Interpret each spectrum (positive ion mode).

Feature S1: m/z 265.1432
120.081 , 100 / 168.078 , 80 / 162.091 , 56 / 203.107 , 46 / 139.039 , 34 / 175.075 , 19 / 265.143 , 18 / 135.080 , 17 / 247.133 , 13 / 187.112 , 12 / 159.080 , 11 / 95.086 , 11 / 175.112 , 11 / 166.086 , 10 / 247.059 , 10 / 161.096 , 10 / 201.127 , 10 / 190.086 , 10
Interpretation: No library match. Formula: undetermined. Losses from the precursor: H2O to 247.133, CH2O2 + H2O to 201.127. By mass alone: 139.039 C7H7O3+, 135.080 C9H11O+, 120.081 C8H10N+, 95.086 C7H11+. Retention 150 s.

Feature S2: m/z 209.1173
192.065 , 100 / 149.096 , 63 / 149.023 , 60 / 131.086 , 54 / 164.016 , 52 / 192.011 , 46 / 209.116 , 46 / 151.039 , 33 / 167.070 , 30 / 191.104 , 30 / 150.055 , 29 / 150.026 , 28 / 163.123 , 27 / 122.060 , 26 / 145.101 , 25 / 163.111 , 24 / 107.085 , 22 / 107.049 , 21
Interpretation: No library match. Formula: undetermined. Losses from the precursor: C3H6 to 167.070, CH2O2 to 163.111, C2H4O2 to 149.096, CH2O2 + H2O to 145.101. By mass alone: 163.123 C10H15N2+, 163.111 C11H15O+, 150.055 C8H8NO2+, 149.096 C10H13O+, 145.101 C11H13+, 131.086 C10H11+, 107.085 C8H11+, 107.049 C7H7O+. Retention 150 s.

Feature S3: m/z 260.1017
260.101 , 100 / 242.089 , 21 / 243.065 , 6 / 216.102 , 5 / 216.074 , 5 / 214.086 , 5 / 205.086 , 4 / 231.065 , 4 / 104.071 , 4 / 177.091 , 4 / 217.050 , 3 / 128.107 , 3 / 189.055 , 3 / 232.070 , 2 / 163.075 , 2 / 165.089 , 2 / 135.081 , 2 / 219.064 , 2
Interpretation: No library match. Formula: undetermined. By mass alone: 135.081 C9H11O+, 128.107 C7H14NO+, 104.071 C4H10NO2+. Retention 150 s.

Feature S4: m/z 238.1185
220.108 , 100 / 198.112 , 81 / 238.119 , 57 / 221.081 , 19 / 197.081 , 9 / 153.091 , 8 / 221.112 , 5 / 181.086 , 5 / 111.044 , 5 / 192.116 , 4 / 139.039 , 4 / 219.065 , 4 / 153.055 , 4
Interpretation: Best ion formula, uncertain: C11H16N3O3+. This scan alone may not settle the call. (p = 0.76). Retention 147 s.
Fragment ions: 111.044 C6H7O2+ | 139.039 C7H7O3+ loss of C4H9N3 | 153.055 C8H9O3+ loss of C3H7N3 | 153.091 C9H13O2+ loss of C2H3N3O | 181.086 C10H13O3+ loss of CH3N3 | 198.112 C10H16NO3+ loss of CN2 | 220.108 C11H14N3O2+ loss of H2O | 238.119 C11H16N3O3+ precursor

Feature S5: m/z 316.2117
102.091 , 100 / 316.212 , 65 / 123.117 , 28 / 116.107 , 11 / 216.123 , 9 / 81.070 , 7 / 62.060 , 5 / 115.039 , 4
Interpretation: [M+H]+ of C16H29NO5; a weak lead is COC(=O)CCC(=O)OCCN1C(C)(C)CC(O)CC1(C)C or something close to it. Likely class: Fatty Acyls. (p = 0.52). Retention 147 s.
Chance of each structure for C16H29NO5 [M+H]+: COC(=O)CCC(=O)OCCN1C(C)(C)CC(O)CC1(C)C, p=21% | C=C(CC(=O)OC)OOCCN1C(C)(C)CC(O)CC1(C)C, p=6% | COC(=O)CCC(=O)OCCN1C(C)(C)CCC(O)C1(C)C, p=5% | COC(=O)CCC(=O)OC1CC(C)(C)N(CCO)C(C)(C)C1 (in silico), p=3% | not listed, p=65%
Fragment ions: 62.060 C2H8NO+ | 81.070 C6H9+ | 102.091 C5H12NO+ | 115.039 C5H7O3+ | 116.107 C6H14NO+ | 123.117 C9H15+ | 216.123 C10H18NO4+ | 316.212 C16H30NO5+ precursor

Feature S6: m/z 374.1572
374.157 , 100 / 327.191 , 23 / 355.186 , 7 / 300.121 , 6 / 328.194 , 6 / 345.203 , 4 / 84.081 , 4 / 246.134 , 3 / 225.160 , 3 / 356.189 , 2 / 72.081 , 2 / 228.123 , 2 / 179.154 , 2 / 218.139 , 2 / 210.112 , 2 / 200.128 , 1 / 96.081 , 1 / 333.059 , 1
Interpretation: Best ion formula, uncertain: C18H25NNaO6+. This scan alone may not settle the call. Retention 149 s.

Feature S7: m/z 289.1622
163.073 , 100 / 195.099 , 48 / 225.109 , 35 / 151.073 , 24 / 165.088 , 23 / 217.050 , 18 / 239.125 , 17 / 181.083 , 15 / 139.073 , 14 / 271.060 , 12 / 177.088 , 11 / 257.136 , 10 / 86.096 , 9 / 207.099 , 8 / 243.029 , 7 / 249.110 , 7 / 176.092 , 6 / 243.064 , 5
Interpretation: Likely formula C10H20N6O4 ([M+H]+, ion C10H21N6O4+). Retention 156 s.

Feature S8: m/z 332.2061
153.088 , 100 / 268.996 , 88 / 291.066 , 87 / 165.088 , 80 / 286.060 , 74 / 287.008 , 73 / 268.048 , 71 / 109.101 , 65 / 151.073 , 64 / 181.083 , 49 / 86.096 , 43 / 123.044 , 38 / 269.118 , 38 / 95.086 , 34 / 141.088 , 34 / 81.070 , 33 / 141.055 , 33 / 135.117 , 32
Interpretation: Best ion formula, uncertain: C16H30NO6+. This scan alone may not settle the call. Some main peaks are unassigned, so the spectrum may be mixed. Retention 148 s.

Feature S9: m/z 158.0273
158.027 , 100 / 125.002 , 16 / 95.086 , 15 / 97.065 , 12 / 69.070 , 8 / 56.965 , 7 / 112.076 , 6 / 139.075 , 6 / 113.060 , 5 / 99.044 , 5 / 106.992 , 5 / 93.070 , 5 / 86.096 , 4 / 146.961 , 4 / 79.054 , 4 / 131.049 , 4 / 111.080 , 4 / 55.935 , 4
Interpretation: Best ion formula, uncertain: C6H8NO2S+. The call may need more than this one scan. Retention 144 s.

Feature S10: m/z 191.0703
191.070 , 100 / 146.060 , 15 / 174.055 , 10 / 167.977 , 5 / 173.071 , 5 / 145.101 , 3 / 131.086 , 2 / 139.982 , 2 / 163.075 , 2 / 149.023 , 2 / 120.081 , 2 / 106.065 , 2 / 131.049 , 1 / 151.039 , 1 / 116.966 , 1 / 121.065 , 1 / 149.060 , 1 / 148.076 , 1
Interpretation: Reads as calcium adduct ion (CaC5H15N2O3+). (p = 0.56). Retention 145 s.

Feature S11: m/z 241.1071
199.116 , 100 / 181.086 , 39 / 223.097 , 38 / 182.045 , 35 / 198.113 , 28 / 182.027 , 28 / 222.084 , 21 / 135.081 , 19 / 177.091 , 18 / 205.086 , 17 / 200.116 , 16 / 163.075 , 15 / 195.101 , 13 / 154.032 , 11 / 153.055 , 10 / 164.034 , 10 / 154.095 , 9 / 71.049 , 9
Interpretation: Best ion formula, uncertain: C12H17O5+. Retention 153 s.

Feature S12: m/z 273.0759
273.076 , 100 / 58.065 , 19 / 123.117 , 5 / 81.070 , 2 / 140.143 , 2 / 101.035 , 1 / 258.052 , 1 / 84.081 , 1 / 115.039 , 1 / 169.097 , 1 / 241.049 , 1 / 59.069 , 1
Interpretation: Best ion formula, uncertain: C15H13O5+. Retention 148 s.

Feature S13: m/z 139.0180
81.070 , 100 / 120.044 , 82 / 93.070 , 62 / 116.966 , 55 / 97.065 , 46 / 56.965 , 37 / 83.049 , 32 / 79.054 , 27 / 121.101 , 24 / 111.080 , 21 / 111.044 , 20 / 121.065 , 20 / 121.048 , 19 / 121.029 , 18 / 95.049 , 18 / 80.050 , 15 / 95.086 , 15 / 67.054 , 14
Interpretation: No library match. Formula: undetermined. Retention 152 s.

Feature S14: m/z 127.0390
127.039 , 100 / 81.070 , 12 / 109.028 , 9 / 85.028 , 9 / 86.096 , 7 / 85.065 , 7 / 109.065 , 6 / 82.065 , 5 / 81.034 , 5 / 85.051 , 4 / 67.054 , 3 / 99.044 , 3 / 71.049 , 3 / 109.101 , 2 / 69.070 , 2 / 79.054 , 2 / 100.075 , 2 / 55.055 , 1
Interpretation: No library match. Formula: undetermined. Losses from the precursor: H2O to 109.028, CO to 99.044, C2H2O to 85.028, CH2O2 to 81.034. By mass alone: 109.028 C6H5O2+, 99.044 C5H7O2+, 85.028 C4H5O2+, 81.034 C5H5O+, 79.054 C6H7+, 71.049 C4H7O+, 67.054 C5H7+, 55.055 C4H7+. Retention 155 s.

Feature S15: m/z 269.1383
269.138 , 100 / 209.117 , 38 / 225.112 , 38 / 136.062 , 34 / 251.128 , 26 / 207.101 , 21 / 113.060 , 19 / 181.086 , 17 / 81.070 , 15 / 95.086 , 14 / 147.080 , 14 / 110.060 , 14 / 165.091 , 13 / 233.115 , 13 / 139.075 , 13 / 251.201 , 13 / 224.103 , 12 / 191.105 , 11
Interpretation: [M+H]+ of C14H20O5; a weak lead is COc1cc(C(C)=CC(C)(O)C(C)O)oc(=O)c1C or something close to it. (p = 0.50). Retention 153 s.
Chance of each structure for C14H20O5 [M+H]+: COc1cc(C(C)=CC(C)(O)C(C)O)oc(=O)c1C, p=11% | COc1cc(C(C)(O)C=C(C)C(C)O)oc(=O)c1C, p=4% | not listed, p=85%
Fragment ions: 81.070 C6H9+ | 95.086 C7H11+ | 113.060 C6H9O2+ | 139.075 C8H11O2+ | 147.080 C10H11O+ | 165.091 C10H13O2+ | 181.086 C10H13O3+ loss of C4H8O2 | 207.101 C12H15O3+ loss of C2H6O2 | 209.117 C12H17O3+ loss of C2H4O2 | 224.103 C12H16O4+• | 225.112 C12H17O4+ loss of C2H4O | 251.128 C14H19O4+ loss of H2O | 269.138 C14H21O5+ precursor

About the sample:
Organism or sample type: Alternaria
Acquired on: Q Exactive
Study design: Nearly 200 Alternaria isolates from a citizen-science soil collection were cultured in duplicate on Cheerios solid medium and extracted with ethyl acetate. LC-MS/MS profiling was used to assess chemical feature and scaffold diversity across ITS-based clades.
Time: 3 weeks
Extract: ethyl acetate
Material: fungal culture extract
Method: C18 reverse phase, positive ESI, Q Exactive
Project: Chemical and Genetic Fungal Diversity
Keywords: LCMS, ALTERNARIA
Accession: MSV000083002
